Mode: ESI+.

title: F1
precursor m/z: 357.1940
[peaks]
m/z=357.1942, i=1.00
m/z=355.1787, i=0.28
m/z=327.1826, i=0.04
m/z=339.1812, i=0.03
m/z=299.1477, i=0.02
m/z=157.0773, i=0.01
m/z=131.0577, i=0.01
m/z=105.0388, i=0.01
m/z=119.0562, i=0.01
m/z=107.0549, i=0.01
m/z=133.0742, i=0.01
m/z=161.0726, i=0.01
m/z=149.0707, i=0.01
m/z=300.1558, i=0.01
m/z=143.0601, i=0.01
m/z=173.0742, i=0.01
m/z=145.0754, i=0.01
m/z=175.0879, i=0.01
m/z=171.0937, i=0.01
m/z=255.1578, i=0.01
Mass differences fit CH2O to 327.1826. Tentative formulas, best first: C17H30N2O4P+, score 0.73. The first would be C17H29N2O4P as [M+H]+. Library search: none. Observed at 3.4 min.

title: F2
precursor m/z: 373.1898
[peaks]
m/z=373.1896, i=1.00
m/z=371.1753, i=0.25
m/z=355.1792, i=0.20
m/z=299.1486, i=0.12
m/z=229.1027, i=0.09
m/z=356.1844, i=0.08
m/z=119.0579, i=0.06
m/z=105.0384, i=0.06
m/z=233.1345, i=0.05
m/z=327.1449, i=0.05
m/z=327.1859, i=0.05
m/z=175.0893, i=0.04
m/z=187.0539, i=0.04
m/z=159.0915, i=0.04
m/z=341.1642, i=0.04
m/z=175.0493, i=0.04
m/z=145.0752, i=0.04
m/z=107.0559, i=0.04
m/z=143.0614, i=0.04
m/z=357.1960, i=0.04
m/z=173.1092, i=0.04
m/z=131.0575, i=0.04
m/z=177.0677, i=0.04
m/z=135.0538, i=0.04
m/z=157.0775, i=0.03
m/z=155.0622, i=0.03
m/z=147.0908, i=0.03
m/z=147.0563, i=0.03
Mass differences fit H2O to 355.1792. Formula: undetermined. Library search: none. Observed at 3.7 min.

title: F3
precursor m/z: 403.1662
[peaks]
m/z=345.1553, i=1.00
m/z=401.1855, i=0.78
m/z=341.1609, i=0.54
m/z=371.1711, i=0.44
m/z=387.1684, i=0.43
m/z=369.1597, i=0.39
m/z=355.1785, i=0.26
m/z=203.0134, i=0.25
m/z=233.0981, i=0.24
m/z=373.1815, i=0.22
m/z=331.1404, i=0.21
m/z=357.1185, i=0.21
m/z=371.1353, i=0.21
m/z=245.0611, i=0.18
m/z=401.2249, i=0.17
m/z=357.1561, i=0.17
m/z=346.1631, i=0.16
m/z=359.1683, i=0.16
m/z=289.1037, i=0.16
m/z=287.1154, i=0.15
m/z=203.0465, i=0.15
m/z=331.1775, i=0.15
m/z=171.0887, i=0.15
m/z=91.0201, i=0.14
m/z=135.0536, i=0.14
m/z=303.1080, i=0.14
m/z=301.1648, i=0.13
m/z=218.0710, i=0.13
Formula: undetermined. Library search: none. Observed at 2.8 min.

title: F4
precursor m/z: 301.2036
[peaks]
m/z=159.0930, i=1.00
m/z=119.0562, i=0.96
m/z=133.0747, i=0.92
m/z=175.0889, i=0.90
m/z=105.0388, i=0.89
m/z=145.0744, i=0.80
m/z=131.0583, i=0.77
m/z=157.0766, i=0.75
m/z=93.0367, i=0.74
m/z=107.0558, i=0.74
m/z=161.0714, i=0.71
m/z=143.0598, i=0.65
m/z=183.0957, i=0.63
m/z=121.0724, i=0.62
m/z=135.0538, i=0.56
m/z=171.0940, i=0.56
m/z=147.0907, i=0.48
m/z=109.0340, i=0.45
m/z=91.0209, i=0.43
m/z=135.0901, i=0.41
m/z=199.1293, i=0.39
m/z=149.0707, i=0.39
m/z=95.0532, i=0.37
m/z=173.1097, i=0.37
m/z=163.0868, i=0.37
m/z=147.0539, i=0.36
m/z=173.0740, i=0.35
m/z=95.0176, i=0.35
Low-mass fragments fit 143.0598 C9H7N2+. Formula: undetermined. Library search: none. Observed at 3.1 min.

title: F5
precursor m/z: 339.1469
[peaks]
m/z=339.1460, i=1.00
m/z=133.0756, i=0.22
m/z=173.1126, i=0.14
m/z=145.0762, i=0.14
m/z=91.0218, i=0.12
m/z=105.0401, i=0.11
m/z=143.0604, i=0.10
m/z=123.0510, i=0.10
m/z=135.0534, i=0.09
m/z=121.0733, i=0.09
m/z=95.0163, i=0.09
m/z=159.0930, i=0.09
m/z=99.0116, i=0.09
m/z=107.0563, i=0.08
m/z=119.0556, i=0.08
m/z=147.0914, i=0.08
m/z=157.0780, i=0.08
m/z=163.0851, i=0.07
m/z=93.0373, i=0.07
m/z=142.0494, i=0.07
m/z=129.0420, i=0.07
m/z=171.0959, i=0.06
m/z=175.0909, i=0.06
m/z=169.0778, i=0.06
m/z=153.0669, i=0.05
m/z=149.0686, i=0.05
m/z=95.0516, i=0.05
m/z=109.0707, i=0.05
Low-mass fragments fit 145.0762 C9H9N2+, 143.0604 C9H7N2+, 142.0494 C6H8NO3+. Formula: undetermined. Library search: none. Observed at 3.7 min.

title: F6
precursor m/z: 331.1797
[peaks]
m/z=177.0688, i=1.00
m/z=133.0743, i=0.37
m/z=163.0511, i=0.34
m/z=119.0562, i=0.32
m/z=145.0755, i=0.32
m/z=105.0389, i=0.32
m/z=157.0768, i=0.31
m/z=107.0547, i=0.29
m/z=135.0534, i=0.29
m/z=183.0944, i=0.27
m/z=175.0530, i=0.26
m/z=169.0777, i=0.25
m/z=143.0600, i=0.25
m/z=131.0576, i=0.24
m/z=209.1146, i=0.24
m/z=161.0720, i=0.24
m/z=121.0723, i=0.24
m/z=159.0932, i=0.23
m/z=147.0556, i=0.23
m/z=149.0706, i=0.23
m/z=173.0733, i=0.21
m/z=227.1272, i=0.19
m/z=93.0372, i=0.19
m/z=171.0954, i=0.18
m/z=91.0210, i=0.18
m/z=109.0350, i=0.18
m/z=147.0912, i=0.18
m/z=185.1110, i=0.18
Low-mass fragments fit 145.0755 C9H9N2+, 143.0600 C9H7N2+. Formula: undetermined. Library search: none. Observed at 3.9 min.

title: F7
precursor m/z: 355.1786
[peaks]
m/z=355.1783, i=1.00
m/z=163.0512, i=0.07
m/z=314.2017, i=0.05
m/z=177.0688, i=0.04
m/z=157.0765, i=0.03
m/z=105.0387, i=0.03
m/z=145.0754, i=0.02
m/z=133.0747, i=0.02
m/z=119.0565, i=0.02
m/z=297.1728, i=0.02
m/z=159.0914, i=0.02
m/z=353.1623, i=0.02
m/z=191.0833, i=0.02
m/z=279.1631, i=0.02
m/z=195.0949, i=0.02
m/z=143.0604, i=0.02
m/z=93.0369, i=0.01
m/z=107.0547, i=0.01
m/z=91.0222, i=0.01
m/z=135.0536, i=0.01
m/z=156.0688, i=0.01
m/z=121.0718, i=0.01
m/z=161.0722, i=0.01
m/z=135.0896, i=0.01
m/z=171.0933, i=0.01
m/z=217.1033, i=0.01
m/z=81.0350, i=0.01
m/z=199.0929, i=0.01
Low-mass fragments fit 143.0604 C9H7N2+. Formula: undetermined. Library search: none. Observed at 3.8 min.

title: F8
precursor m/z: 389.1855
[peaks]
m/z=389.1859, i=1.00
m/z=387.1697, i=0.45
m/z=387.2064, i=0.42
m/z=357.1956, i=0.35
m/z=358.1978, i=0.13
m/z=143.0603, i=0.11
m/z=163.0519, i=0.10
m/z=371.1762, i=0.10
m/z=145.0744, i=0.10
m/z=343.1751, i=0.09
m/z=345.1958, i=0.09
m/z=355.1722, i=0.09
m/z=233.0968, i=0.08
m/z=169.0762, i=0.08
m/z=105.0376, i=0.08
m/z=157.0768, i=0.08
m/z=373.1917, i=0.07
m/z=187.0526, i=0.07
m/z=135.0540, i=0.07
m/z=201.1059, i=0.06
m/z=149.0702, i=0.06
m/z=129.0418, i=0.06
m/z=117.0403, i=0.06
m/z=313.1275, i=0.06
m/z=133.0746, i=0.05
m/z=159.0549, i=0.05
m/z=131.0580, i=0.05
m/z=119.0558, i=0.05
Mass differences fit CO2 to 345.1958. Low-mass fragments fit 143.0603 C9H7N2+. Formula: undetermined. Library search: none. Observed at 3.2 min.

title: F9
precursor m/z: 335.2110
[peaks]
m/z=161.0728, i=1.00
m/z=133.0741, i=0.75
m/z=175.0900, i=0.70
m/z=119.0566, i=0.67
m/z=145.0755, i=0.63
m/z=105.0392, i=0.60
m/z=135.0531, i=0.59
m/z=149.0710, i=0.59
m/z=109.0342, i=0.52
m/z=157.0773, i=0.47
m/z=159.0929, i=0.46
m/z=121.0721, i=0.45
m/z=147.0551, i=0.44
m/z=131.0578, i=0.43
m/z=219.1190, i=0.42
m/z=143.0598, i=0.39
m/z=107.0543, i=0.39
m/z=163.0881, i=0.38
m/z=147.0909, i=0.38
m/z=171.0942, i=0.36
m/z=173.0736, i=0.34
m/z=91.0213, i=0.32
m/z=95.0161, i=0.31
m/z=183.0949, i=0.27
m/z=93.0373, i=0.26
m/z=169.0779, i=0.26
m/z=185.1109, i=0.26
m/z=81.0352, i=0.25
Low-mass fragments fit 145.0755 C9H9N2+, 143.0598 C9H7N2+. Formula: undetermined. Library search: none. Observed at 3.6 min.

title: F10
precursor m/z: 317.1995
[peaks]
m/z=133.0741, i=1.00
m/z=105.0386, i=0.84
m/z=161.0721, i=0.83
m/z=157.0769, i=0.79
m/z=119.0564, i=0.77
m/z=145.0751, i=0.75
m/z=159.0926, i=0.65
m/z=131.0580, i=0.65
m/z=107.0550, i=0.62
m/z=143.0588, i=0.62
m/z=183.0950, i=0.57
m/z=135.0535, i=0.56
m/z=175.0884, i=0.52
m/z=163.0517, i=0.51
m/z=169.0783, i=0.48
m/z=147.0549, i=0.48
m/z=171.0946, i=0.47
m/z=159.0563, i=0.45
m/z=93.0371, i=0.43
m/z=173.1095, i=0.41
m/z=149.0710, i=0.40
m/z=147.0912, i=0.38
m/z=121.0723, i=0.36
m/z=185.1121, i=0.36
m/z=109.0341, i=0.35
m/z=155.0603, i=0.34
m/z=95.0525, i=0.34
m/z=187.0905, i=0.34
Formula: undetermined. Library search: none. Observed at 3.4 min.

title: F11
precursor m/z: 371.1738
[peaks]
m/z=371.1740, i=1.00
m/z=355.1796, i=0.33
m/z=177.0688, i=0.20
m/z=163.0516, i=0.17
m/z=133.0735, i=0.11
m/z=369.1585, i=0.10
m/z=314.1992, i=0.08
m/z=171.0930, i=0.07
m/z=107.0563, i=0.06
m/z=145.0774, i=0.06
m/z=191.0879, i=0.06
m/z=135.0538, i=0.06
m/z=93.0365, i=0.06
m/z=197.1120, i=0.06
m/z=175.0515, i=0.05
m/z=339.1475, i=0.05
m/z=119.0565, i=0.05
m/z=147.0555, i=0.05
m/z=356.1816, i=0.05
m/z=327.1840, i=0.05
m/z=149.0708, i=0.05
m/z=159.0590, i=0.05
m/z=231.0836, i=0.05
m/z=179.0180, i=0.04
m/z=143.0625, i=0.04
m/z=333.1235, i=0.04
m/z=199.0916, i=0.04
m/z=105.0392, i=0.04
Mass differences fit CH4O to 339.1475, CO2 to 327.1840. Formula: undetermined. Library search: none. Observed at 3.4 min.

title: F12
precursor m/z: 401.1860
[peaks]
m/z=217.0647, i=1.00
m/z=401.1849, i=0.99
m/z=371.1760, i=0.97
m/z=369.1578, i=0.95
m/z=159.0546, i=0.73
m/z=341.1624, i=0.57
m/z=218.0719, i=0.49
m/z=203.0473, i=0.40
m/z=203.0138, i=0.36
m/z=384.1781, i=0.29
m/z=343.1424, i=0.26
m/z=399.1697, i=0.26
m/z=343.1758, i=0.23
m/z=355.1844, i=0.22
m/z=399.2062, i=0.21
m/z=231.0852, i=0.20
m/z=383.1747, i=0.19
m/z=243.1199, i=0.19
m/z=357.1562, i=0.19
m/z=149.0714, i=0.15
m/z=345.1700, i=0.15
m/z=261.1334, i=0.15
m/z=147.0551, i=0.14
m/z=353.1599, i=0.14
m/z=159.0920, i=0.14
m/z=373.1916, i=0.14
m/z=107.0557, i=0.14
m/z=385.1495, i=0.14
Best ion formula, uncertain: C25H25N2O3+. This scan alone may not settle the call. Observed at 3.0 min.

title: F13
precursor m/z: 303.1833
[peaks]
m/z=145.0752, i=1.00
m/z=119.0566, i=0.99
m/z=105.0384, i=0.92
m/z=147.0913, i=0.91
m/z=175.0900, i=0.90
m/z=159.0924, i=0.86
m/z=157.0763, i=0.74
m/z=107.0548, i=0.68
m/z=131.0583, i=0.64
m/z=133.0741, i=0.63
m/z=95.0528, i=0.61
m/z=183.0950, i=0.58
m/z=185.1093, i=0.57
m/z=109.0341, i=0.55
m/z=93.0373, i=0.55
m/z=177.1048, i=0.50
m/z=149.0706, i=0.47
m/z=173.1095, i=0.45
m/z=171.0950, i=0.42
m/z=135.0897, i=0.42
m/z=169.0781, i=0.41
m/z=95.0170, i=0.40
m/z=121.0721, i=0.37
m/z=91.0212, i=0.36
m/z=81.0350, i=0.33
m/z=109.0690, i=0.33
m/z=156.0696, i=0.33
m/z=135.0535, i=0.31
Formula: undetermined. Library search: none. Observed at 3.5 min.

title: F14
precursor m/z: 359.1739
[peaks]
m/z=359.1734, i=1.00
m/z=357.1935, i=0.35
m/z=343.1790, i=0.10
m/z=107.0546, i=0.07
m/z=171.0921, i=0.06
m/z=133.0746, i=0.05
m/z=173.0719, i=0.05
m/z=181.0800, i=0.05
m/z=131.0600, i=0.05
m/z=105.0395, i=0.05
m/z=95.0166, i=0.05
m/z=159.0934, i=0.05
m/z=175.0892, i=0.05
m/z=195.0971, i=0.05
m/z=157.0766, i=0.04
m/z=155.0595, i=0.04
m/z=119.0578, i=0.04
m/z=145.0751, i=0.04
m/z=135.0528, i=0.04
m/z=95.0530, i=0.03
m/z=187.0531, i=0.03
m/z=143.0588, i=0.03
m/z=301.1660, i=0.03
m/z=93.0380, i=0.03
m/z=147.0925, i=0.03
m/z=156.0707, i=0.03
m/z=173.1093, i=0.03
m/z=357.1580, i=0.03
Low-mass fragments fit 171.0921 C11H11N2+. Formula: undetermined. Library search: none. Observed at 3.0 min.

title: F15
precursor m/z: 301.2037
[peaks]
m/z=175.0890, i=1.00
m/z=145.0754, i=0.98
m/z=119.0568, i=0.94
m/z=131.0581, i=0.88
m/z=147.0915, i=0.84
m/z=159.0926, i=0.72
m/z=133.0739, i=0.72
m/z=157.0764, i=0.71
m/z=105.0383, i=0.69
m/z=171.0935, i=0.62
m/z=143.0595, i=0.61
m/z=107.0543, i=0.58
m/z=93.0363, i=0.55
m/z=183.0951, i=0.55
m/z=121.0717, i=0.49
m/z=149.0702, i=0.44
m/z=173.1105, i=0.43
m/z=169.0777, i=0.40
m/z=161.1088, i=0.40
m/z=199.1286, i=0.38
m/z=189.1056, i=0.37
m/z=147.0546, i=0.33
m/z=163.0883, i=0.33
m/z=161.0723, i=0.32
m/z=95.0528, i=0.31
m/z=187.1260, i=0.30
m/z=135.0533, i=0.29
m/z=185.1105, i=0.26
Low-mass fragments fit 145.0754 C9H9N2+. Formula: undetermined. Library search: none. Observed at 3.8 min.

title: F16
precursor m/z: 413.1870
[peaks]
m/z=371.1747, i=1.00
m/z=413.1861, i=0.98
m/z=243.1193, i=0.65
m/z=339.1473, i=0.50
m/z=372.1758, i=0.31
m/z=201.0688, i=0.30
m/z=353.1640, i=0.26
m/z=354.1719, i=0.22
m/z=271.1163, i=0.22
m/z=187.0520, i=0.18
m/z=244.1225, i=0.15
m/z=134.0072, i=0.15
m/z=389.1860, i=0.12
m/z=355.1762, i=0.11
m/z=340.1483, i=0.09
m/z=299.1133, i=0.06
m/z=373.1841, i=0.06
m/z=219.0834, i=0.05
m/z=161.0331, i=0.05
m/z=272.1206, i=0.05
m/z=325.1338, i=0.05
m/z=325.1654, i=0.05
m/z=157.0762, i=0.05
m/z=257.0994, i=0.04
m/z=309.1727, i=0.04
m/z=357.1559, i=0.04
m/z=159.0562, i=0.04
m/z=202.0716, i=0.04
Best ion formula, uncertain: C26H25N2O3+. Observed at 3.1 min.

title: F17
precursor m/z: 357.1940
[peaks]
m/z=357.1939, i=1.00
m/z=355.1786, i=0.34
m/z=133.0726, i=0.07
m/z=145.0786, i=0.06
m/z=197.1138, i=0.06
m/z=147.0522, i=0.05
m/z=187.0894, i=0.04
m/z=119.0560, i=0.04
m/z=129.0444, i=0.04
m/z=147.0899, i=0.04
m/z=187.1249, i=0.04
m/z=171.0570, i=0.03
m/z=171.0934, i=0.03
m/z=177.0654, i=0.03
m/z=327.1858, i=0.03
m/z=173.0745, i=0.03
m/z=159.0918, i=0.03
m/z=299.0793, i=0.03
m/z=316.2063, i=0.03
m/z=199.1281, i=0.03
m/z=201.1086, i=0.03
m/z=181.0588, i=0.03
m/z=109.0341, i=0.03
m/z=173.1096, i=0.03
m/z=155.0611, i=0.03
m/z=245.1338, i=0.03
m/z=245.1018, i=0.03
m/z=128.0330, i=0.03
Low-mass fragments fit 129.0444 C8H5N2+. Tentative formulas, best first: C17H30N2O4P+, score 0.12. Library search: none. Observed at 2.9 min.

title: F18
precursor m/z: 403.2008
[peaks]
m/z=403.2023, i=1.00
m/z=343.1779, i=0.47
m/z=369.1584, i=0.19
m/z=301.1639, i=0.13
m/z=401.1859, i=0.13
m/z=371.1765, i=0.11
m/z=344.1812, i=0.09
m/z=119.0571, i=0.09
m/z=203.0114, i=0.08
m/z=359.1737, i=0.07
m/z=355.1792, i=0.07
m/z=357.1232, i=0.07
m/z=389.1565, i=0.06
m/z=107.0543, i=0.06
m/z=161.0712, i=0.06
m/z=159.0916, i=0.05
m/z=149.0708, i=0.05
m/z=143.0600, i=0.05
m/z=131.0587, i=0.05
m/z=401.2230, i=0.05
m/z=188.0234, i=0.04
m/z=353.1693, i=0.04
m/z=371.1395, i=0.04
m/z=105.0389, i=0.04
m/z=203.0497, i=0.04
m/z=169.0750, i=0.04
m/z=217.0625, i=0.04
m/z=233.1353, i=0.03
Mass differences fit C2H4O2 to 343.1779. Low-mass fragments fit 143.0600 C9H7N2+. Formula: undetermined. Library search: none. Observed at 3.2 min.

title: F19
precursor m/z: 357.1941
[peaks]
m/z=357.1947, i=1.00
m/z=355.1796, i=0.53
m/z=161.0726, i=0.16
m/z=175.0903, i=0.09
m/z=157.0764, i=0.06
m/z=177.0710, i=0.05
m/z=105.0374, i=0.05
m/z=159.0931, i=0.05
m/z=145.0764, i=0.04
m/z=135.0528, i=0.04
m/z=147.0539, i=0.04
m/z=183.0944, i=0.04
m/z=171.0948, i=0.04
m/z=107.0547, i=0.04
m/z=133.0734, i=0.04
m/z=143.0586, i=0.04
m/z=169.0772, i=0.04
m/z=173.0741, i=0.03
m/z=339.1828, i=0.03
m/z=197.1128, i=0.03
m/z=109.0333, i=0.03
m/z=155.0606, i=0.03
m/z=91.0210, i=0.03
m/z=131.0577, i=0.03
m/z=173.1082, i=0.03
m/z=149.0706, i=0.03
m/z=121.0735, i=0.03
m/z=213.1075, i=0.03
Low-mass fragments fit 145.0764 C9H9N2+. Formula: undetermined. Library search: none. Observed at 3.7 min.

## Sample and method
Organism or sample type: Sarcophyton glaucum
Instrument: maXis
Latitude and longitude as deposited: 7.54 N, 134.47 E
Genotype: clade D
Material: soft coral tissue, dried
Extract: dichloromethane-methanol (1:1)
Method: C18 reverse phase, ESI positive, maXis
Project: Sarcophyton coral samples from Palau
